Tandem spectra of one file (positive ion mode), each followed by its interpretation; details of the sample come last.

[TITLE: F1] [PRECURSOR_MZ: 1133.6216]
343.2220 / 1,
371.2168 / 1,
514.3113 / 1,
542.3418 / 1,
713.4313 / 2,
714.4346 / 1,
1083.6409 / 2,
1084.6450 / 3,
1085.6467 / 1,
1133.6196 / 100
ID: Composition C54H90N6NaO18+; not identified further. This ion alone may not settle the call. tR 13.1 min.

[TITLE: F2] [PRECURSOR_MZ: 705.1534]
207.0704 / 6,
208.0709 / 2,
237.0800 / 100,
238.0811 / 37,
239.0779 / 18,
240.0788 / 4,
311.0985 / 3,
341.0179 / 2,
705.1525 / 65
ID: Formula candidates: C22H33N4O22+ 0.09. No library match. tR 14.3 min.

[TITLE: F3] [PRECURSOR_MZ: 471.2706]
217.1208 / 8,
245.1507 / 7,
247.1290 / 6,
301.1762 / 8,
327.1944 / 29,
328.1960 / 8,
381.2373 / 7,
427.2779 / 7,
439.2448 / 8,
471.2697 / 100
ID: Ion formula probably C26H40NaO6+. tR 11.1 min.
Fragment ions: 471.2697: C26H40NaO6+ (precursor) | 439.2448: C25H36NaO5+ | 381.2373: C23H34NaO3+ | 301.1762: C17H26NaO3+ | 247.1290: C13H20NaO3+ | 245.1507: C14H22NaO2+

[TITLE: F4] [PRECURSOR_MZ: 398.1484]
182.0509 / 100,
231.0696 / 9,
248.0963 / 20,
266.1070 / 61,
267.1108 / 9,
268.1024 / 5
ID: [M+H]+ of C16H23N5O5S; best candidate, uncertain: 2-Methylthioribosyl-trans-zeatin, CSc1nc(NCC=C(C)CO)c2ncn(C3OC(CO)C(O)C3O)c2n1. tR 6.3 min.
Ranked candidates for C16H23N5O5S [M+H]+: 2-Methylthioribosyl-trans-zeatin, CSc1nc(NCC=C(C)CO)c2ncn(C3OC(CO)C(O)C3O)c2n1 0.70 | other 0.30

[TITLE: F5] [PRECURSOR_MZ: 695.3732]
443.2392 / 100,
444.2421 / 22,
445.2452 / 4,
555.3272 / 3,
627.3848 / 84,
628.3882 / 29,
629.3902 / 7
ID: Formula candidates: C33H60O13P+ 0.12. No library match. tR 11.3 min.

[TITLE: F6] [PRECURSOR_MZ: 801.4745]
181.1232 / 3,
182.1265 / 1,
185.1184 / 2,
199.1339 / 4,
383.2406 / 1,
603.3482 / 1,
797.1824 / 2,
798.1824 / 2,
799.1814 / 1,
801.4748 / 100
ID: Likely formula C43H70O12 ([M+Na]+, ion C43H70NaO12+). tR 13.0 min.
Ranked candidates for C43H70O12 [M+Na]+: Trinactin, CCC1CC2CCC(O2)C(C)C(=O)OC(CC)CC2CCC(O2)C(C)C(=O)OC(CC)CC2CCC(O2)C(C)C(=O)OC(C)CC2CCC(O2)C(C)C(=O)O1 0.21 | CCC1CC2CCC(O2)C(C)C(=O)OC(C)CC2CCC(O2)C(C)C(=O)OC(C(C)C)CC2CCC(O2)C(C)C(=O)OC(C)CC2CCC(O2)C(C)C(=O)O1 0.15 | CCC1CC2CCC(O2)C(C)C(=O)OC(C)CC2CCC(O2)C(C)C(=O)OC(C)CC2CCC(O2)C(C)C(=O)OC(C(C)C)CC2CCC(O2)C(C)C(=O)O1 (in silico) 0.03 | other 0.61
Fragment ions: 801.4748: C43H70NaO12+ (precursor) | 199.1339: C11H19O3+ | 185.1184: C10H17O3+ | 181.1232: C11H17O2+

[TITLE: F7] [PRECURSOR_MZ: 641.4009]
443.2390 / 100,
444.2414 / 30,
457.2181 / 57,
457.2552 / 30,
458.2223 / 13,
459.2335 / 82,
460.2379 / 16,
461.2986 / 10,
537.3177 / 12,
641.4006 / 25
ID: Formula candidates: C33H57N2O10+ 0.14. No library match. tR 11.6 min.

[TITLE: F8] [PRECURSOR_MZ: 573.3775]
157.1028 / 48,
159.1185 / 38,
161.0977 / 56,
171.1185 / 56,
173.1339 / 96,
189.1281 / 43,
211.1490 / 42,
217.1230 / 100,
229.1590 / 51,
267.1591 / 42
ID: Ion formula probably C34H53O7+. tR 11.3 min.
Fragment ions: 267.1591: C15H23O4+ | 229.1590: C16H21O+ | 217.1230: C14H17O2+ | 211.1490: C16H19+ | 189.1281: C13H17O+ | 173.1339: C13H17+ | 171.1185: C13H15+ | 161.0977: C11H13O+ | 159.1185: C12H15+ | 157.1028: C12H13+

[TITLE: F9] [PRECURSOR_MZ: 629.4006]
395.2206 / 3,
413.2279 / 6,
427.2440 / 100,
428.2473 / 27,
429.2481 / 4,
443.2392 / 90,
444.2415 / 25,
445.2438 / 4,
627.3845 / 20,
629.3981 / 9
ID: Formula candidates: C32H57N2O10+ 0.15. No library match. tR 12.1 min.

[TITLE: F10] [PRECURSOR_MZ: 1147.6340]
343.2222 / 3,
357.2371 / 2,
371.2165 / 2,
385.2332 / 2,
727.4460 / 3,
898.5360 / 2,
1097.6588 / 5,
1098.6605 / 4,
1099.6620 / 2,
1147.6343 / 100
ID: Likely formula C55H92N6O18 ([M+Na]+, ion C55H92N6NaO18+). This ion alone may not settle the call. tR 13.2 min.

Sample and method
Organism or sample type: Streptomyces
Mass spectrometer: Bruker maXis ESI Quadrupole TOF
Preparation in this study: Strains grown on YPM agar up to 14 days; agar cores extracted with MeOH, SPE (Evolute ABN), C18 UPLC with water/MeOH 0.1% formic acid gradient, Bruker maXis Q-TOF positive ESI, m/z 150-1550.
Extract: methanol, solid phase extraction
Material: agar culture extract
Medium: YPM agar
